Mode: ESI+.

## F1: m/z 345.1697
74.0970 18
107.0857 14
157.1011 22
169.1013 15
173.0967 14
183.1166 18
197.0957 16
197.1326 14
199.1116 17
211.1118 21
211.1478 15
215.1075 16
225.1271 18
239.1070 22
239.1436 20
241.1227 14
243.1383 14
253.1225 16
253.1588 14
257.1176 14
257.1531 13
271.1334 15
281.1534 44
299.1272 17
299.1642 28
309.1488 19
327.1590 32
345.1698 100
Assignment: Losses from the precursor: H2O to 327.1590, 2 H2O to 309.1488, CH2O2 to 299.1642, CH2O2 + H2O to 281.1534. Assigned ions: 299.1642 C19H23O3+, 239.1070 C16H15O2+, 211.1118 C15H15O+, 157.1011 C12H13+. Ion C20H25O5+, likely [M+H]+ of C20H24O5; structure open. RT = 323 s

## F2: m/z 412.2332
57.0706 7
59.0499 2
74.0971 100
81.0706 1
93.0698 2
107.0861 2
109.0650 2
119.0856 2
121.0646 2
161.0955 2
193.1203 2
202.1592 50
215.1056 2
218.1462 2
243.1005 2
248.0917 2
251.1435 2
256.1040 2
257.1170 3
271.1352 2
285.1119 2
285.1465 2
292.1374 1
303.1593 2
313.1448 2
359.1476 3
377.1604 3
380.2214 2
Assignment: Formula candidates: C21H34NO7+ (61% of fragment height). If C21H34NO7+: peaks explained: 202.1592 C14H20N+, 57.0706 C4H9+. RT = 322 s

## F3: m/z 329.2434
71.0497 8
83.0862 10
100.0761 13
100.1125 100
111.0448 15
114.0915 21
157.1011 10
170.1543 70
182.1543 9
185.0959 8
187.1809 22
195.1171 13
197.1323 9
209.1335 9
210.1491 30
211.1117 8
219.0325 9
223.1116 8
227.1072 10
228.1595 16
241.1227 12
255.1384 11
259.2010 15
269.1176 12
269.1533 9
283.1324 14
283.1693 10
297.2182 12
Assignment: Losses from the precursor: CH4O to 297.2182. Ion C17H33N2O4+, likely [M+H]+ of C17H32N2O4; structure open. RT = 323 s

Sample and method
Source given for the study: environmental samples
Instrument: Q Exactive HF
Preparation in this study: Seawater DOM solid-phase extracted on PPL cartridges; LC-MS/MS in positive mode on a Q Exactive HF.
Extract: PPL solid-phase extraction
Method: LC-MS/MS positive mode, Q Exactive HF
Material: seawater dissolved organic matter
Setting: incubation experiment E2
Study: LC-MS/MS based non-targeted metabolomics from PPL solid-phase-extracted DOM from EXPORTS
Keywords: DOM, LC-MS/MS
